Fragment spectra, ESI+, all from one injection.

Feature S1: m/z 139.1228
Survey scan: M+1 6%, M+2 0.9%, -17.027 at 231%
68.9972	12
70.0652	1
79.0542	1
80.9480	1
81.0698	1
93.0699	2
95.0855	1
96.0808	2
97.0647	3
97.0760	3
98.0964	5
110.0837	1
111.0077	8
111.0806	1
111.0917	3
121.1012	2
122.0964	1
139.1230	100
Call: Ion formula probably C8H15N2+. RT = 2553 s

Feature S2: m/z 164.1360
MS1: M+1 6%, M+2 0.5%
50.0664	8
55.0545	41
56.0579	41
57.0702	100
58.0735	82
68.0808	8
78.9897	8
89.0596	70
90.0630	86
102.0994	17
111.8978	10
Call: Formula: undetermined. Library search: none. RT = 2555 s

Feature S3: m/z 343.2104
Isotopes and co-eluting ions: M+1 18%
57.0702	13	C4H9+
111.0075	6	C5H3O3+
139.0026	100
157.0132	96	C6H5O5+
Call: [M+H]+ of C18H30O6; a weak lead is tributyl (Z)-prop-1-ene-1,2,3-tricarboxylate, CCCCOC(=O)C=C(CC(=O)OCCCC)C(=O)OCCCC or something close to it. RT = 2556 s

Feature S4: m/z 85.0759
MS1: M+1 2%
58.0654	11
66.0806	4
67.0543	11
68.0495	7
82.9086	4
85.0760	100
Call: Likely formula C4H8N2 ([M+H]+, ion C4H9N2+). RT = 2559 s

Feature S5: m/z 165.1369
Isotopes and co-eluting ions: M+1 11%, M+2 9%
57.0701	10	C4H9+
62.9819	3
81.0699	3	C6H9+ (loss of C4H8N2)
91.0638	3
93.0698	3	C7H9+ (loss of C3H8N2)
95.0854	5	C7H11+ (loss of C3H6N2)
101.0086	3
109.1012	9	C8H13+ (loss of C2H4N2)
119.0188	3
119.0856	5	C9H11+ (loss of CH6N2)
120.0808	11	C8H10N+ (loss of C2H7N)
122.0963	4	C8H12N+ (loss of C2H5N)
123.0805	10
137.0960	4
147.0805	8
148.1121	8	C10H14N+ (loss of NH3)
150.1152	3	C9H14N2+•
165.1387	100	C10H17N2+ precursor
Call: Likely formula C10H16N2 ([M+H]+, ion C10H17N2+). RT = 2564 s

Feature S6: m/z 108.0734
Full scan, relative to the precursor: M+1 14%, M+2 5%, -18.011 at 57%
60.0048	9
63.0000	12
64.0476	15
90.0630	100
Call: Ion formula probably C4H11O3+. What was isolated is the M+1 isotope of that ion. RT = 2578 s

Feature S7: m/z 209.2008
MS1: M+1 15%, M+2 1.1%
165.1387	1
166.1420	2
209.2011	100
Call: Ion formula probably C13H25N2+. A better scan would help confirm this. RT = 2578 s

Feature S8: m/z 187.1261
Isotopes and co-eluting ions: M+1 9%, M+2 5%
83.0855	27	C6H11+ (piece *C1CCCCC1)
88.0215	100	C3H6NS+ (loss of C6H13N)
105.0481	5	C3H9N2S+ (loss of C6H10)
109.1013	6	C8H13+ (loss of CH6N2S)
187.1263	31	C9H19N2S+ precursor
Call: Likely 3-cyclohexyl-1,1-dimethylthiourea, CN(C)C(=S)NC1CCCCC1 (C9H18N2S, [M+H]+). RT = 2578 s.
Ranked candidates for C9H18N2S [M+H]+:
- 3-cyclohexyl-1,1-dimethylthiourea, CN(C)C(=S)NC1CCCCC1 (0.74)
- something else (0.26)

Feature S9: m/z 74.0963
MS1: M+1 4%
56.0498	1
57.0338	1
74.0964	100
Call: The ion is C4H12N+. RT = 2579 s

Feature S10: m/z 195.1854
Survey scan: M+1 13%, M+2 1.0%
135.1167	1	C10H15+ (loss of C2H8N2)
137.0962	1
139.1231	1	C8H15N2+ (loss of C4H8)
177.1385	1
180.1617	1
195.1857	100	C12H23N2+ precursor
Call: Ion formula probably C12H23N2+. RT = 2580 s

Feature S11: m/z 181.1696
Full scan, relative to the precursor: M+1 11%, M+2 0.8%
96.0681	1
98.9753	1
107.0855	1	C8H11+ (loss of C3H10N2)
121.1010	1	C9H13+ (loss of C2H8N2)
123.0803	1
124.1120	1	C8H14N+ (loss of C3H7N)
125.1072	1	C7H13N2+ (loss of C4H8)
181.1699	100	C11H21N2+ precursor
Call: Ion formula probably C11H21N2+. RT = 2585 s

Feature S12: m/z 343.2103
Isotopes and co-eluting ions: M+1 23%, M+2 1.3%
57.0702	16	C4H9+
111.0076	8	C5H3O3+
139.0026	100
157.0132	97	C6H5O5+
Call: [M+H]+ of C18H30O6; a weak lead is tributyl (Z)-prop-1-ene-1,2,3-tricarboxylate, CCCCOC(=O)C=C(CC(=O)OCCCC)C(=O)OCCCC or something close to it. Likely class: Carboxylic acids and derivatives. RT = 2585 s

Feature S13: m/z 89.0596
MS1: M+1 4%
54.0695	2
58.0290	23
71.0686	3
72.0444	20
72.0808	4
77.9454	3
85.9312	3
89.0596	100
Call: Ion formula probably C4H9O2+. Possibly formed in the source. RT = 2587 s

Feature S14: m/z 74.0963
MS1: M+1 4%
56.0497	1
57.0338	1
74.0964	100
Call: Ion formula probably C4H12N+. RT = 2587 s

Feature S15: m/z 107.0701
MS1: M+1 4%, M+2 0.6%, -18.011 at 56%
63.0442	6	C2H7O2+ (loss of C2H4O)
89.0596	100	C4H9O2+ (loss of H2O)
Call: Likely formula C4H10O3 ([M+H]+, ion C4H11O3+). RT = 2589 s.
Ranked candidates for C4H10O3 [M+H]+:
- Diethylene glycol, OCCOCCO (0.39)
- 1,2,4-Butanetriol, OCCC(O)CO (0.19)
- 3-methoxypropane-1,2-diol, COCC(O)CO (0.09)
- 1-Deoxy-threitol, CC(O)C(O)CO (0.08)
- something else (0.25)

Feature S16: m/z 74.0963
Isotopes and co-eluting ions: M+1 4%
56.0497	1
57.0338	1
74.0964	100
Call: The ion is C4H12N+. RT = 2594 s

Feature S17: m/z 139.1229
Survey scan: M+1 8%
57.0701	1	C4H9+ (loss of C4H6N2)
68.9972	3
83.0603	3	C4H7N2+ (loss of C4H8)
98.0964	1	C6H12N+ (loss of C2H3N)
111.0076	2
123.0916	1	C7H11N2+ (loss of CH4)
124.0995	2
139.1230	100	C8H15N2+ precursor
Call: Ion formula probably C8H15N2+. RT = 2597 s.
Ranked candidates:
- 5-tert-butyl-2-methyl-1H-imidazole, Cc1ncc(C(C)(C)C)[nH]1 as [M+H]+ (0.07)
- C4mim, CCCCn1cc[n+](C)c1 as [M]+ (0.03)
- something else (0.90)

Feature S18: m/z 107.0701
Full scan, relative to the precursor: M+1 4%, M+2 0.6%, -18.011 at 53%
63.0442	4	C2H7O2+ (loss of C2H4O)
89.0596	100	C4H9O2+ (loss of H2O)
Call: Likely Diethylene glycol, OCCOCCO (C4H10O3, [M+H]+). Likely class: Organooxygen compounds. RT = 2604 s.
Ranked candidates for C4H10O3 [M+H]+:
- Diethylene glycol, OCCOCCO (0.71)
- something else (0.29)

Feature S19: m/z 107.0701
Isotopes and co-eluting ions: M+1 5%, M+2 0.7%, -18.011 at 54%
63.0442	6	C2H7O2+ (loss of C2H4O)
89.0597	100	C4H9O2+ (loss of H2O)
Call: Likely Diethylene glycol, OCCOCCO (C4H10O3, [M+H]+). RT = 2611 s.
Ranked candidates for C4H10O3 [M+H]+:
- Diethylene glycol, OCCOCCO (0.71)
- something else (0.29)

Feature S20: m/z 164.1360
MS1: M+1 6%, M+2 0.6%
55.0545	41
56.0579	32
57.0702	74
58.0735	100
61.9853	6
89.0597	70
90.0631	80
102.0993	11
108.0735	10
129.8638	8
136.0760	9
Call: Losses from the precursor: C4H8 to 108.0735. Formula: undetermined. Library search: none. RT = 2613 s

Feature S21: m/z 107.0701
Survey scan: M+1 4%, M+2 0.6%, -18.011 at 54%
63.0442	6	C2H7O2+ (loss of C2H4O)
89.0597	100	C4H9O2+ (loss of H2O)
107.0704	7	C4H11O3+ precursor
Call: Likely Diethylene glycol, OCCOCCO (C4H10O3, [M+H]+). RT = 2618 s.
Ranked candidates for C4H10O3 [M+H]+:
- Diethylene glycol, OCCOCCO (0.71)
- something else (0.29)

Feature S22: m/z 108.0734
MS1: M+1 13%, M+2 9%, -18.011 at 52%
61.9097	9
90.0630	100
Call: Ion formula probably C4H11O3+. What was isolated is the M+1 isotope of that ion. RT = 2622 s

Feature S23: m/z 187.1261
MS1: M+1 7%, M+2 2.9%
83.0855	27	C6H11+ (piece *C1CCCCC1)
88.0215	100	C3H6NS+ (loss of C6H13N)
105.0481	5	C3H9N2S+ (loss of C6H10)
187.1262	31	C9H19N2S+ precursor
Call: Likely 3-cyclohexyl-1,1-dimethylthiourea, CN(C)C(=S)NC1CCCCC1 (C9H18N2S, [M+H]+). RT = 2622 s.
Ranked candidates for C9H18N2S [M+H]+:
- 3-cyclohexyl-1,1-dimethylthiourea, CN(C)C(=S)NC1CCCCC1 (0.75)
- something else (0.25)

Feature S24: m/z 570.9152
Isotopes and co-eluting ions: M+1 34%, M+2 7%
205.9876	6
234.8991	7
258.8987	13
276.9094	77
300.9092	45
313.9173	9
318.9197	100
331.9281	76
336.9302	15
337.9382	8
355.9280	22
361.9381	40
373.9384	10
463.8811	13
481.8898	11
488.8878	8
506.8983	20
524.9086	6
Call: Reads as inorganic or metal-containing ion. RT = 2625 s

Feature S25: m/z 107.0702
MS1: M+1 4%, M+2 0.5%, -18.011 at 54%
63.0443	8	C2H7O2+ (loss of C2H4O)
79.0541	5
89.0597	100	C4H9O2+ (loss of H2O)
107.0704	5	C4H11O3+ precursor
Call: Likely Diethylene glycol, OCCOCCO (C4H10O3, [M+H]+). Likely class: Organooxygen compounds. RT = 2626 s.
Ranked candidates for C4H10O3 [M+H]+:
- Diethylene glycol, OCCOCCO (0.71)
- something else (0.29)

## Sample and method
Species: Mus musculus
Mass spectrometer: Thermo Exactive Plus Orbitrap
Material: bone marrow-derived macrophages
Method: HILIC, positive mode
Genotype: wild type
Treatment: LPS
Time: 9 h
Run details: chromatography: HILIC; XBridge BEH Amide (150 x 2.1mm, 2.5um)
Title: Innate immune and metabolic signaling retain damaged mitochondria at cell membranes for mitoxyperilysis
